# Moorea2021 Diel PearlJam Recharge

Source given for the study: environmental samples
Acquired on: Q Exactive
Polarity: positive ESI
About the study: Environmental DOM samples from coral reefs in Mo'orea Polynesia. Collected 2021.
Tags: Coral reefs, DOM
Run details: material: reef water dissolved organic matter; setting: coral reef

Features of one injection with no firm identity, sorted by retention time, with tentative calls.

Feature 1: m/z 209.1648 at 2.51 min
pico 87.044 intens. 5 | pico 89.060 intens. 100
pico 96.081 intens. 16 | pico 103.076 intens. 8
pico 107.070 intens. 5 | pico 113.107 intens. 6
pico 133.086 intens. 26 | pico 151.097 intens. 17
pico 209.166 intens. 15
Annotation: The ion is C12H21N2O+. A better scan would help confirm this. Some main peaks are unassigned, so the spectrum may be mixed.

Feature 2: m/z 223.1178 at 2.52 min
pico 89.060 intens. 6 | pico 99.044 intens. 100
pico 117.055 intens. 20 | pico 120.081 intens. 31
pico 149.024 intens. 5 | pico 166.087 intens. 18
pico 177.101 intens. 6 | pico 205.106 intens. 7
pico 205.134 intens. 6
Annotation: Small ions: 166.087 C9H12NO2+, 120.081 C8H10N+, 117.055 C5H9O3+, 89.060 C4H9O2+.

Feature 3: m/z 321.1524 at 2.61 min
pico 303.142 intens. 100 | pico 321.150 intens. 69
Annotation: Precursor loses H2O to 303.142.

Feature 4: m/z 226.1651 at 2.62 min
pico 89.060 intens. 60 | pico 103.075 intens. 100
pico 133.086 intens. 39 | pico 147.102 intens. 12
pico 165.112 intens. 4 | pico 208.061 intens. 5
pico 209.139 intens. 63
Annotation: Likely COCCOCCOCCOCCO (C9H20O5, [M+NH4]+). Class: Organooxygen compounds. Estimated probability 0.81.
Fragment ions: 89.060 C4H9O2+ (loss of C5H15NO3); 103.075 C5H11O2+ (*CCOCCOC); 133.086 C6H13O3+ (loss of C3H11NO2); 147.102 C7H15O3+ (*CCOCCOCCOC); 165.112 C7H17O4+ (loss of C2H7NO); 209.139 C9H21O5+ (loss of NH3)
Structure candidates for C9H20O5 [M+NH4]+, most likely first: COCCOCCOCCOCCO 0.81; something else 0.19

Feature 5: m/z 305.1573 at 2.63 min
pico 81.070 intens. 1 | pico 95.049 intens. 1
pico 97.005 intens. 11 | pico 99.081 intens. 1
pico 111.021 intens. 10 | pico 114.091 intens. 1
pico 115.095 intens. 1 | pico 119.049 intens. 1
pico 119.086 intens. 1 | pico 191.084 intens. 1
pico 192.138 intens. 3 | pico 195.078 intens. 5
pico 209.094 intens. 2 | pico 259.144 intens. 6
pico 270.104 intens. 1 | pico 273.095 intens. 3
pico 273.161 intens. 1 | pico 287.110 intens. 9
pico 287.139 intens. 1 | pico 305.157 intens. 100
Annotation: The ion is C12H26NaO7+. Another ion of the same compound would help confirm this.

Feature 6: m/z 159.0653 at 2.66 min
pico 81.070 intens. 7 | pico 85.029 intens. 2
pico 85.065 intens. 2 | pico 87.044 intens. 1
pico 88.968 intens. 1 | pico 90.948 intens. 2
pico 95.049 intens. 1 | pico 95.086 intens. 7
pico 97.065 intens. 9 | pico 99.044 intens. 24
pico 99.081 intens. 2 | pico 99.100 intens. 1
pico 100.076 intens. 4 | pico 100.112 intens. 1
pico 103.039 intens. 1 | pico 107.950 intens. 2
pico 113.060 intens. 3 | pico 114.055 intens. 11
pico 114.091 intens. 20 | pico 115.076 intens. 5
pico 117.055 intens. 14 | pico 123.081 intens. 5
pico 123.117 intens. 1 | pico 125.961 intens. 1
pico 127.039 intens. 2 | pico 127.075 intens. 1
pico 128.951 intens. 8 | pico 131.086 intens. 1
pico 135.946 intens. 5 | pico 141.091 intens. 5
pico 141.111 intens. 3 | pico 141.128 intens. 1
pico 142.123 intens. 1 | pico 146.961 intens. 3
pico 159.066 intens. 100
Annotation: The ion is C7H11O4+. A better scan would help confirm this.

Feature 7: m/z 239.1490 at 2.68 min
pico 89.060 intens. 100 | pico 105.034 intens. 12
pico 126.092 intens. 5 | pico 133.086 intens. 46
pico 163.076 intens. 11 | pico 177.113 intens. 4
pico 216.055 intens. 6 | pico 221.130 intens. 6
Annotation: Tentatively pentaethylene glycol, OCCOCCOCCOCCOCCO (C10H22O6, [M+H]+). Class: Organooxygen compounds. Estimated probability 0.68.
Fragment ions: 89.060 C4H9O2+ (loss of C6H14O4); 105.034 C7H5O+ (loss of C3H18O5); 133.086 C6H13O3+ (loss of C4H10O3); 177.113 C8H17O4+ (loss of C2H6O2)
Structure candidates for C10H22O6 [M+H]+, most likely first: pentaethylene glycol, OCCOCCOCCOCCOCCO 0.68; something else 0.32

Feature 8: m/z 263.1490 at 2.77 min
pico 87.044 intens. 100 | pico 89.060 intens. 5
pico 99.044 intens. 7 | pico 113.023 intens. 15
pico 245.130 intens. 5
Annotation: Likely formula C12H22O6 ([M+H]+, ion C12H23O6+). Estimated probability 0.72.
Fragment ions: 87.044 C4H7O2+ (loss of C8H16O4); 89.060 C4H9O2+ (loss of C8H14O4); 99.044 C5H7O2+ (loss of C7H16O4); 113.023 C5H5O3+ (loss of C7H18O3)

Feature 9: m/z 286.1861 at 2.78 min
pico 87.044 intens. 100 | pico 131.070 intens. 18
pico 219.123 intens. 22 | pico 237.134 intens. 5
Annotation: Likely formula C11H24O7 ([M+NH4]+, ion C11H28NO7+). Estimated probability 0.71.
Fragment ions: 87.044 C4H7O2+ (loss of C7H21NO5); 131.070 C6H11O3+ (loss of C5H17NO4); 219.123 C10H19O5+ (loss of CH9NO2); 237.134 C10H21O6+ (loss of CH7NO)
Structure candidates for C11H24O7 [M+NH4]+, most likely first: COC(O)COCCOCCOCCOCCO 0.15; something else 0.85

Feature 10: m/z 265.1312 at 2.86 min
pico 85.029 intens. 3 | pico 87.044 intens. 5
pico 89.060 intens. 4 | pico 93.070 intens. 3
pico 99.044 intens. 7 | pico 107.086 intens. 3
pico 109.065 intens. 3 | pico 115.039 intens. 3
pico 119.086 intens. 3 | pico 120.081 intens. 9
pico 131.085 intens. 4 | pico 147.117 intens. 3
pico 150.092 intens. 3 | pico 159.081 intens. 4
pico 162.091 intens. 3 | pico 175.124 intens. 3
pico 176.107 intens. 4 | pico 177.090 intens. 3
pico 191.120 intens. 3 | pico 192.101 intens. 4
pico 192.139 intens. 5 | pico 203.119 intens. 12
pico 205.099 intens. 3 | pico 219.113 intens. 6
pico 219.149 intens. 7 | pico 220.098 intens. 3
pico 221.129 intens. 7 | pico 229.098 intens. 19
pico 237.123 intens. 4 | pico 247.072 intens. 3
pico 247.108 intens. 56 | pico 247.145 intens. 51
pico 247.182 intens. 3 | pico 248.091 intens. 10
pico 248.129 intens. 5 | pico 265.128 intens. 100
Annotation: Small ions: 150.092 C9H12NO+, 131.085 C10H11+, 120.081 C8H10N+, 115.039 C5H7O3+, 109.065 C7H9O+, 107.086 C8H11+, 99.044 C5H7O2+, 89.060 C4H9O2+, 87.044 C4H7O2+.

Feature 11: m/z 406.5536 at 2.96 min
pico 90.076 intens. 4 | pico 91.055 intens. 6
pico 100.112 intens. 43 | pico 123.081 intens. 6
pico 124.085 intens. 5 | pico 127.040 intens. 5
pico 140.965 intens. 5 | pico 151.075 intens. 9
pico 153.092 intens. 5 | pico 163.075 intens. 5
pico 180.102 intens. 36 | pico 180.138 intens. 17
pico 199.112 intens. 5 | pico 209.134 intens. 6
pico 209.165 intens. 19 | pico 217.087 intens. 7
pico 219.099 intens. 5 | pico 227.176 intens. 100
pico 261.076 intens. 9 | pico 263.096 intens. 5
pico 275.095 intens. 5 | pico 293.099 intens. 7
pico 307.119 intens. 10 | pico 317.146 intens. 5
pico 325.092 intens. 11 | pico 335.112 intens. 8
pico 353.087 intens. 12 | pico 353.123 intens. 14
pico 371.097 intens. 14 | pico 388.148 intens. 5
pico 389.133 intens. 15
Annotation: Small ions: 153.092 C9H13O2+, 127.040 C6H7O3+, 123.081 C8H11O+, 100.112 C6H14N+, 91.055 C7H7+.

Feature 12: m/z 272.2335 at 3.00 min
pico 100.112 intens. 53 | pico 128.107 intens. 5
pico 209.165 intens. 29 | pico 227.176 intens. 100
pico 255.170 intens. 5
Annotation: Best ion formula, uncertain: C14H30N3O2+. A better scan would help confirm this. Estimated probability 0.72.
Fragment ions: 100.112 C6H14N+ (loss of C8H16N2O2); 128.107 C7H14NO+ (loss of C7H16N2O); 209.165 C12H21N2O+ (loss of C2H9NO); 227.176 C12H23N2O2+ (loss of C2H7N)

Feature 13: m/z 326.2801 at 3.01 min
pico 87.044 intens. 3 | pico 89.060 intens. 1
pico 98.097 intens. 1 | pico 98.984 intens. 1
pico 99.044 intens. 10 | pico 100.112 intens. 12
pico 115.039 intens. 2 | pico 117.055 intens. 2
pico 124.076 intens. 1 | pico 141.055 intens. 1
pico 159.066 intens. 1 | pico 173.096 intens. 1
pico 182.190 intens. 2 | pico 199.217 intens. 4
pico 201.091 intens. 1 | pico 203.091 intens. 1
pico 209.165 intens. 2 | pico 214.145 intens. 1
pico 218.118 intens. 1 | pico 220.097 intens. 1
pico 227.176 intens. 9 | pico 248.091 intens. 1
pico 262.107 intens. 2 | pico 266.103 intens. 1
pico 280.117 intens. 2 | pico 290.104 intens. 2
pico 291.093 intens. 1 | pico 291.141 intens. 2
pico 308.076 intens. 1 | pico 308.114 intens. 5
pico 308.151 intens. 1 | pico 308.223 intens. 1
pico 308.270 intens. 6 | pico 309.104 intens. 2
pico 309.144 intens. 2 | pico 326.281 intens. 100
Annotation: Best ion formula, uncertain: C18H36N3O2+. Estimated probability 0.57.
Fragment ions: 87.044 C4H7O2+; 98.097 C6H12N+; 99.044 C5H7O2+; 100.112 C6H14N+; 124.076 C7H10NO+; 173.096 C12H13O+ (loss of C6H23N3O); 182.190 C12H24N+ (loss of C6H12N2O2); 199.217 C12H27N2+ (loss of C6H9NO2); 209.165 C12H21N2O+ (loss of C6H15NO); 227.176 C12H23N2O2+ (loss of C6H13N); 308.270 C18H34N3O+ (loss of H2O); 326.281 precursor

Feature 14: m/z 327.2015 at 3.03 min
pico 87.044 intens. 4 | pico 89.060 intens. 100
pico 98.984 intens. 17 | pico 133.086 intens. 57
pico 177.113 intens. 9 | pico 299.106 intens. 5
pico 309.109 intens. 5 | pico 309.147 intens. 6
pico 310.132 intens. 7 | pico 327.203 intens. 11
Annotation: [M+H]+ of C14H30O8; a weak lead is heptaethylene glycol, OCCOCCOCCOCCOCCOCCOCCO or something close to it. Estimated probability 0.69.
Fragment ions: 87.044 C4H7O2+; 89.060 C4H9O2+; 133.086 C6H13O3+ (loss of C8H18O5); 177.113 C8H17O4+ (loss of C6H14O4); 327.203 precursor
Structure candidates for C14H30O8 [M+H]+, most likely first: heptaethylene glycol, OCCOCCOCCOCCOCCOCCOCCO 0.14; something else 0.86

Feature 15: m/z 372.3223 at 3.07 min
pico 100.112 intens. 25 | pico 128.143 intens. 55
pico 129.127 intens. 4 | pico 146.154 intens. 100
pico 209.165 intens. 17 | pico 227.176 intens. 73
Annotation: Tentative formulas, best first: C20H42N3O3+ (score 0.82, explains 82%). If right, neutral C20H41N3O3, [M+H]+. Assuming C20H42N3O3+: fragments: 227.176 C12H23N2O2+, 146.154 C8H20NO+, 129.127 C8H17O+, 128.143 C8H18N+, 100.112 C6H14N+.

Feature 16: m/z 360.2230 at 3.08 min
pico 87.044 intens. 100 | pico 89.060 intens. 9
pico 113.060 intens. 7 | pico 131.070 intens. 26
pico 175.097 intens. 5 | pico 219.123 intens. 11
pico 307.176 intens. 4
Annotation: Best ion formula, uncertain: C14H34NO9+. Another ion of the same compound would help confirm this. Estimated probability 0.86.
Fragment ions: 87.044 C4H7O2+; 89.060 C4H9O2+; 113.060 C6H9O2+; 131.070 C6H11O3+; 175.097 C8H15O4+ (loss of C6H19NO5); 307.176 C14H27O7+ (loss of 2 H2O + NH3)
